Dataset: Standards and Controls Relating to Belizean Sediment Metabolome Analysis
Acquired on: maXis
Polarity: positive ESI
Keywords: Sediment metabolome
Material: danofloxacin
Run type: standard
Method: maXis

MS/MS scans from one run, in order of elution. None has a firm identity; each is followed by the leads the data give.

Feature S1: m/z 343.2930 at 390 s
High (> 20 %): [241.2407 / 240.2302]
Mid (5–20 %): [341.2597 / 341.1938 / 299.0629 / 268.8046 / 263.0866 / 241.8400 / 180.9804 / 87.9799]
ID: The ion is C19H39N2O3+. A better scan would help confirm this. Estimated probability 0.91.

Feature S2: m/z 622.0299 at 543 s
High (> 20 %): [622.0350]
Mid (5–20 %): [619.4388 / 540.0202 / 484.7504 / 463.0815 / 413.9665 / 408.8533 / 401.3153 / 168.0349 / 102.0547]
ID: No annotation.

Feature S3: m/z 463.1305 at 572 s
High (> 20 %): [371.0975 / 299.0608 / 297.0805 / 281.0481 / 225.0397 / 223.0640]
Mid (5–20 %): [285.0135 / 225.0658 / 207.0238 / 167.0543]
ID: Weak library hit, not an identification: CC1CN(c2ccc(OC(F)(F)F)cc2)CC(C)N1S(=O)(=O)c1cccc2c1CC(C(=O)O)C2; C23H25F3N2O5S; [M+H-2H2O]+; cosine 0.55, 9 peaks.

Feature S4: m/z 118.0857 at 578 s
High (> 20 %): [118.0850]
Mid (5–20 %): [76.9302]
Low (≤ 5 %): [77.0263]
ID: Best ion formula, uncertain: C5H12NO2+. A better scan would help confirm this.

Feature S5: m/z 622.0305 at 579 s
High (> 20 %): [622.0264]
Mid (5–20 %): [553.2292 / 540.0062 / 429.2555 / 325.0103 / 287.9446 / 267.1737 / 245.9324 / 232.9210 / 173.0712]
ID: Unassigned.

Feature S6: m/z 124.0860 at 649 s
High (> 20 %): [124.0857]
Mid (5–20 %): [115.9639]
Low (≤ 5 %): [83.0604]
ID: Best ion formula, uncertain: C6H10N3+. A better scan would help confirm this.

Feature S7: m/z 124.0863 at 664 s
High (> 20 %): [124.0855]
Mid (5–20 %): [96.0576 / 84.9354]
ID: Best ion formula, uncertain: C6H10N3+. A better scan would help confirm this.

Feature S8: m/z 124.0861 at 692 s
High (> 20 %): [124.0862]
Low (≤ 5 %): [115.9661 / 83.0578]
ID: The ion is C6H10N3+. A better scan would help confirm this.

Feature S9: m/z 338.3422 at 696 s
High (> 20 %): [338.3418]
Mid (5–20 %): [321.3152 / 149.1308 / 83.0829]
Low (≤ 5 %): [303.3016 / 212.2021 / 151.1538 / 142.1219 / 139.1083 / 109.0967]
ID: Neutral losses: NH3 to 321.3152.

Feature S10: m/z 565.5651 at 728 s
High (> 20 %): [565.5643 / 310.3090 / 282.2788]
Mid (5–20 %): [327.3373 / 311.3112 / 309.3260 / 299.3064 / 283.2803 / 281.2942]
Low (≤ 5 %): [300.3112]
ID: The ion is C36H73N2O2+. A better scan would help confirm this.

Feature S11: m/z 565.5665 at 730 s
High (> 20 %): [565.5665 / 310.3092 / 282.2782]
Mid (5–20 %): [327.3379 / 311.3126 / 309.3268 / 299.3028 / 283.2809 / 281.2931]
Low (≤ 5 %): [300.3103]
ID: Ranked ion formulas (unconfirmed): C36H73N2O2+ (51% of fragment height).

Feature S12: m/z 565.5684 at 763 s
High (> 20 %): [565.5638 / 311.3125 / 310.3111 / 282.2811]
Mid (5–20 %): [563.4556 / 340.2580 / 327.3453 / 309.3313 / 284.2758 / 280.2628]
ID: Best ion formula, uncertain: C36H73N2O2+. A better scan would help confirm this.

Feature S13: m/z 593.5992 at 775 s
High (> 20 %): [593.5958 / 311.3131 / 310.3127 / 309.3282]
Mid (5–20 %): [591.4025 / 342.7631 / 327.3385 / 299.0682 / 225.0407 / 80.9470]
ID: Best ion formula, uncertain: C38H77N2O2+. A better scan would help confirm this.

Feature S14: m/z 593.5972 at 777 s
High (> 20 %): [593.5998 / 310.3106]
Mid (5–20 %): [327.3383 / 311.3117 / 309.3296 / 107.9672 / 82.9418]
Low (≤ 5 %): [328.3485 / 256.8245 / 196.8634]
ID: Best ion formula, uncertain: C38H77N2O2+. A better scan would help confirm this.

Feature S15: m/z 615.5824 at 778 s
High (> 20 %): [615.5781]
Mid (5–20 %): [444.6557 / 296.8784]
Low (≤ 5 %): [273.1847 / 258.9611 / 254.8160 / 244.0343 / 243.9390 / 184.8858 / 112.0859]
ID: Reads as inorganic or metal-containing ion. Estimated probability 0.65.

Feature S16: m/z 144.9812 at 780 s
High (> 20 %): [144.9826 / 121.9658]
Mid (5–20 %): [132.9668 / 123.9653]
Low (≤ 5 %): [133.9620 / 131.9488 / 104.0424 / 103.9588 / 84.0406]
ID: Reads as inorganic or metal-containing ion. Estimated probability 0.80.

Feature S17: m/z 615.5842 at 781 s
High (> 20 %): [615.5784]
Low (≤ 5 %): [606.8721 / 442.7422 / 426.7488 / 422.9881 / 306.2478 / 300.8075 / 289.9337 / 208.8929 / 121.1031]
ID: Reads as inorganic or metal-containing ion. Estimated probability 0.65.

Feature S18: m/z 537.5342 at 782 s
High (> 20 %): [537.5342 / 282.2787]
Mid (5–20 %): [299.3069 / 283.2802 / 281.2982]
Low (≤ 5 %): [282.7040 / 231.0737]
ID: The ion is C34H69N2O2+. A better scan would help confirm this.

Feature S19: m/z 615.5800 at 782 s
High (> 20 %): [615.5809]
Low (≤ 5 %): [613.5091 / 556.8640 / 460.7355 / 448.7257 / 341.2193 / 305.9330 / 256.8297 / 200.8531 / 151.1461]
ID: Reads as inorganic or metal-containing ion. Estimated probability 0.65.

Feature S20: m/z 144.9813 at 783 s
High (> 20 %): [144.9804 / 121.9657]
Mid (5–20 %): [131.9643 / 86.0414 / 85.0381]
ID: C2H7ClO3P+; most likely C2H6ClO3P as [M+H]+. No structure assigned. Much of the strong signal is not assigned to this ion.

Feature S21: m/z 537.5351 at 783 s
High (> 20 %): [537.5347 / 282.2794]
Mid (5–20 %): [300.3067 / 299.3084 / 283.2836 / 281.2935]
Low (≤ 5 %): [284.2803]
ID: The ion is C34H69N2O2+. A better scan would help confirm this.

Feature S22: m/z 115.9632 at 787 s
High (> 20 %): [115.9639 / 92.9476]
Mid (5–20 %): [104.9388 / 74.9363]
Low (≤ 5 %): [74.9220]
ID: Reads as inorganic or metal-containing ion. A better scan would help confirm this. Estimated probability 0.78.

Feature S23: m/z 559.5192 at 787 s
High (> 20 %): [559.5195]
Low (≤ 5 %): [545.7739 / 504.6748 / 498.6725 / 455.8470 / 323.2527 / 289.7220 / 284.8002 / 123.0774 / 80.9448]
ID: Reads as inorganic or metal-containing ion. Estimated probability 0.65.

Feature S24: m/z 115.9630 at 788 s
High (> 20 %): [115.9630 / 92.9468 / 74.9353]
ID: Reads as inorganic or metal-containing ion. A better scan would help confirm this. Estimated probability 0.77.

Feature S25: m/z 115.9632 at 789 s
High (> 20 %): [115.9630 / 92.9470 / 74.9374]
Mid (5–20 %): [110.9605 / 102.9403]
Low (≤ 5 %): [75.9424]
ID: Reads as inorganic or metal-containing ion. Estimated probability 0.80.

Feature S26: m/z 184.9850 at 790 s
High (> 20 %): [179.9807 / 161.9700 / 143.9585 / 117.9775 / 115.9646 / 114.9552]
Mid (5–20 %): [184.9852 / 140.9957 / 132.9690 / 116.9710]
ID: Reads as inorganic or metal-containing ion. Estimated probability 0.80.

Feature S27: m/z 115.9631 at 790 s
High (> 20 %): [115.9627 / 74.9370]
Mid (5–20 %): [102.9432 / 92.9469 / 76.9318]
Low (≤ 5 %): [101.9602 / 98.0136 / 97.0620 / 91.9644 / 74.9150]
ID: Reads as inorganic or metal-containing ion. Estimated probability 0.80.

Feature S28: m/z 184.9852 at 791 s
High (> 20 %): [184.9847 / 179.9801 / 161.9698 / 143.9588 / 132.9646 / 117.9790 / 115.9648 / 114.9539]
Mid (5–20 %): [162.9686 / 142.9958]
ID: Reads as inorganic or metal-containing ion. Estimated probability 0.80.

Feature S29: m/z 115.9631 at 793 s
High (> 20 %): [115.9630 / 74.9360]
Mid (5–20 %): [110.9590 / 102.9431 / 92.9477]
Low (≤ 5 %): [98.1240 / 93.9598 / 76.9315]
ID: Reads as inorganic or metal-containing ion. Estimated probability 0.80.

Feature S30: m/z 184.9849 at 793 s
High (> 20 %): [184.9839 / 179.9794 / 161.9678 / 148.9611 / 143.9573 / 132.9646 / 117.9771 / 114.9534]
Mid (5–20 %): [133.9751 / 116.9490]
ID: Reads as inorganic or metal-containing ion. Estimated probability 0.65.

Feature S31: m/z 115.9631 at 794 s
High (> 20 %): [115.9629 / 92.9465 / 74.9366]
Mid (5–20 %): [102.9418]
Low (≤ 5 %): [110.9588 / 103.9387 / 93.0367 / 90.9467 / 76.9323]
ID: Reads as inorganic or metal-containing ion. A better scan would help confirm this. Estimated probability 0.78.

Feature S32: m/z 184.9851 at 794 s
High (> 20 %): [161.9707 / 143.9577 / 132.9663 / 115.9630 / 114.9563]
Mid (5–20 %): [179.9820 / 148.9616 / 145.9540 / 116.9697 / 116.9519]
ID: Reads as inorganic or metal-containing ion. Estimated probability 0.80.

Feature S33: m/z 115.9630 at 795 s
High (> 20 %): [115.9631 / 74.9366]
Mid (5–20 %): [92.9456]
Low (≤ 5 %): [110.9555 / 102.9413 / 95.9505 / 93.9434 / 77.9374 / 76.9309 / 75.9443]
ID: Reads as inorganic or metal-containing ion. A better scan would help confirm this. Estimated probability 0.74.

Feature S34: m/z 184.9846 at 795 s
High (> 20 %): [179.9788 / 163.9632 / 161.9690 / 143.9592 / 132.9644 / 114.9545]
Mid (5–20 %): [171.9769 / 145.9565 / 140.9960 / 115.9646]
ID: Reads as inorganic or metal-containing ion. Estimated probability 0.80.
